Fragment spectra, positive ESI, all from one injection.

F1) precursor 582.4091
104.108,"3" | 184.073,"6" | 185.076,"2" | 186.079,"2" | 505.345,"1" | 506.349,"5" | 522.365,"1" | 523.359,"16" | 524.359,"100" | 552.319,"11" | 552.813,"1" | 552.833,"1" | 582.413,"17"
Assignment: Ranked ion formulas (unconfirmed): C31H56N3O7+ 0.08. Elutes at 107 s.

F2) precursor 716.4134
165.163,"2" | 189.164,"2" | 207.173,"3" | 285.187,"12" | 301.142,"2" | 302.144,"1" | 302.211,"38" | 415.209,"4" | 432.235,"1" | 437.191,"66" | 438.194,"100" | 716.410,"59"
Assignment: Ranked ion formulas (unconfirmed): C36H63NO11P+ 0.09. Elutes at 46 s.

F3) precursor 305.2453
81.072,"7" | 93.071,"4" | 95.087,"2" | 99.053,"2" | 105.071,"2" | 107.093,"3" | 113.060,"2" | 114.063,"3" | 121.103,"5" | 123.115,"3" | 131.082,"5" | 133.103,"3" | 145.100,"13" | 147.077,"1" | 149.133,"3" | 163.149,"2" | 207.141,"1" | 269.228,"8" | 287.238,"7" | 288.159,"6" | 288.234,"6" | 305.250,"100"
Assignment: Composition C20H33O2+; not identified further. Elutes at 638 s.

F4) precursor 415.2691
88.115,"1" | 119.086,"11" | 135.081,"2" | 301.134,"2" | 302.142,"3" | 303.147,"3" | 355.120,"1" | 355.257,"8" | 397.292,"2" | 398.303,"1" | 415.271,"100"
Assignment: By mass alone: 135.081 C9H11O+, 119.086 C9H11+. Elutes at 205 s.

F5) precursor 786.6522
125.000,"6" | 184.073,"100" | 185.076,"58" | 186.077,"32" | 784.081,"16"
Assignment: Composition C45H90N2O6P+; not identified further. The selected precursor is its M+1 isotope peak. Elutes at 387 s.

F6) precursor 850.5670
184.073,"23" | 185.077,"1" | 762.602,"15" | 763.600,"100" C46H84O6P+ | 768.596,"1" | 784.587,"4" | 791.494,"7" C43H77KO8P+ | 791.602,"1" | 792.616,"8" | 834.597,"2"
Assignment: Ion formula probably C46H86KNO8P+. Another ion of the same compound would help confirm this. Estimated probability 0.51. Elutes at 428 s.

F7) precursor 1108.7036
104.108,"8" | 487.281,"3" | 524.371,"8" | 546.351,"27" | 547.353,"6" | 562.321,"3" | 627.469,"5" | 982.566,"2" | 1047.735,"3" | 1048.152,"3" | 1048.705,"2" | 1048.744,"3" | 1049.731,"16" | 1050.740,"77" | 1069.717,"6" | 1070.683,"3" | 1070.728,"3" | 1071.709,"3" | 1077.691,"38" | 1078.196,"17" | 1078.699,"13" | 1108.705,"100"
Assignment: Mass differences fit CH2O to 1078.699. By mass alone: 104.108 C5H14NO+. Elutes at 145 s.

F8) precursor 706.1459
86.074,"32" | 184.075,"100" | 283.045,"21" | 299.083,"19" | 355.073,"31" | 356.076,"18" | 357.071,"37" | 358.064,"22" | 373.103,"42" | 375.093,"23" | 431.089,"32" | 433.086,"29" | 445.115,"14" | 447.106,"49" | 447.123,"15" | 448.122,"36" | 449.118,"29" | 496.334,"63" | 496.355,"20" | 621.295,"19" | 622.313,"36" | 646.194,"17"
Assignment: Unassigned. Elutes at 289 s.

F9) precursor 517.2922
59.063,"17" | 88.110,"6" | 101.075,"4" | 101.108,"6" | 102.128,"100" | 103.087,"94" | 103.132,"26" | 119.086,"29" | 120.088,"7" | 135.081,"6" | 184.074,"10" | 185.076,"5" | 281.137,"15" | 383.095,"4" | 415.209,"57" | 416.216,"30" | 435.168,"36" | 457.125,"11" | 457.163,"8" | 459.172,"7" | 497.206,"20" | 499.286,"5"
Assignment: By mass alone: 135.081 C9H11O+, 119.086 C9H11+, 103.087 C4H11N2O+, 102.128 C6H16N+, 101.108 C5H13N2+. Elutes at 51 s.

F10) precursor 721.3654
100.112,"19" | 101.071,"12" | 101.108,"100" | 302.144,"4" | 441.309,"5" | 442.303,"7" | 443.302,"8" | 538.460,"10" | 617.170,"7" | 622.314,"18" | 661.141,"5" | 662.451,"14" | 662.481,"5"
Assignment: By mass alone: 101.108 C5H13N2+, 101.071 C4H9N2O+, 100.112 C6H14N+. Ranked ion formulas (unconfirmed): C38H54N2NaO10+ 0.13. Elutes at 292 s.

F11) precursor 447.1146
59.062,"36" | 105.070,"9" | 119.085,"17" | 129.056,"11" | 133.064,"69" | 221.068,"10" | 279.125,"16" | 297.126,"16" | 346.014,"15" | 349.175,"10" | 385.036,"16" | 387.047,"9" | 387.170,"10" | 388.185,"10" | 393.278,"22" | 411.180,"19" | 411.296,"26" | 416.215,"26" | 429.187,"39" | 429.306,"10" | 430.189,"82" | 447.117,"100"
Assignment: By mass alone: 119.085 C9H11+, 105.070 C8H9+. Elutes at 33 s.

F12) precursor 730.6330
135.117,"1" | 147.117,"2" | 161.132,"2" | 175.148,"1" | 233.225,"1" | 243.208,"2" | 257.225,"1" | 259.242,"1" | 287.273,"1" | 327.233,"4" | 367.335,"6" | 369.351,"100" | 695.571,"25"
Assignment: Ranked ion formulas (unconfirmed): C46H84NO5+ 0.66. The first would be C46H80O5 as [M+NH4]+. Assuming C46H84NO5+: fragments: 369.351 C27H45+, 367.335 C27H43+, 327.233 C22H31O2+. Elutes at 553 s.

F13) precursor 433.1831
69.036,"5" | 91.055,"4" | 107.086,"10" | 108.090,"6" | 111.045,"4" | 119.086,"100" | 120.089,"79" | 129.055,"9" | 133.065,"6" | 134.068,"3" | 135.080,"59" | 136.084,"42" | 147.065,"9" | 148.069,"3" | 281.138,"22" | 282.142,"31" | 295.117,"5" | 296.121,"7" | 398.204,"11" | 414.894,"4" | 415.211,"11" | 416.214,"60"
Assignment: By mass alone: 119.086 C9H11+, 107.086 C8H11+. Elutes at 41 s.

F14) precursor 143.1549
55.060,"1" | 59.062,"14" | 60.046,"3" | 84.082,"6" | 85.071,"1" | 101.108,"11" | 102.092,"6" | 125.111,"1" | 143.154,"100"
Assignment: Likely formula C8H18N2 ([M+H]+, ion C8H19N2+). Elutes at 484 s.

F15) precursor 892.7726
293.225,"3" | 311.242,"10" | 547.470,"100" C35H63O4+ | 549.483,"4" | 571.469,"11" C37H63O4+ | 573.485,"12" C37H65O4+ | 575.500,"6" C37H67O4+ | 577.514,"3" | 593.455,"3" | 593.506,"2" | 595.469,"12" C39H63O4+ | 619.476,"4" | 619.526,"2" | 621.486,"32" C41H65O4+ | 623.498,"5" | 625.522,"4" C41H69O4+ | 647.501,"14" | 649.514,"4" C43H69O4+ | 827.664,"7" | 857.708,"11" | 875.710,"30" | 889.888,"3"
Assignment: Ion formula probably C58H102NO5+. Estimated probability 0.56. Elutes at 594 s.

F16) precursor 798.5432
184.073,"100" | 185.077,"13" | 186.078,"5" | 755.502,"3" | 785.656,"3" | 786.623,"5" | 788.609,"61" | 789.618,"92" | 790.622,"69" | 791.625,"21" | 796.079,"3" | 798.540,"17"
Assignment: Composition C45H78NNaO7P+; not identified further. Another ion of the same compound would help confirm this. Elutes at 435 s.

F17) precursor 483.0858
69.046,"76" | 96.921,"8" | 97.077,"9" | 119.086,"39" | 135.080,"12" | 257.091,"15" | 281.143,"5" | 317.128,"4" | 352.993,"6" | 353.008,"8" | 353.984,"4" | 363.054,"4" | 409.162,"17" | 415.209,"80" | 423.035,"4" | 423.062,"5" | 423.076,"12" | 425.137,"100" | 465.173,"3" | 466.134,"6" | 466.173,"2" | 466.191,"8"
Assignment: By mass alone: 119.086 C9H11+, 97.077 C5H9N2+. Elutes at 34 s.

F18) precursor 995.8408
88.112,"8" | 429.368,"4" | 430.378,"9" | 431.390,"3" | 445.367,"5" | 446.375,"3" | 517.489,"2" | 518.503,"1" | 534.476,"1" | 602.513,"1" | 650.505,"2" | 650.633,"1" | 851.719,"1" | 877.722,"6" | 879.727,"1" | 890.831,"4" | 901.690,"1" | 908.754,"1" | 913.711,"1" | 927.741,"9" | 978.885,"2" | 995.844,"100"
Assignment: Ion formula probably C67H111O5+. Elutes at 615 s.

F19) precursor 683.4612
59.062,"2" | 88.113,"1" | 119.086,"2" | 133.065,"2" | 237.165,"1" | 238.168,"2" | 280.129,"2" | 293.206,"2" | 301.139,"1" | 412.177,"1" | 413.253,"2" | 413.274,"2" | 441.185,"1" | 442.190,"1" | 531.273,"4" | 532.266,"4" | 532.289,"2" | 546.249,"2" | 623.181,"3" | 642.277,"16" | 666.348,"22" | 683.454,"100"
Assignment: By mass alone: 119.086 C9H11+, 88.113 C5H14N+. Elutes at 261 s.

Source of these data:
Organism or sample type: Mus musculus
Treatment: control diet
Strain: C57BL/6
Material: plasma
Time: 16 weeks of age
Data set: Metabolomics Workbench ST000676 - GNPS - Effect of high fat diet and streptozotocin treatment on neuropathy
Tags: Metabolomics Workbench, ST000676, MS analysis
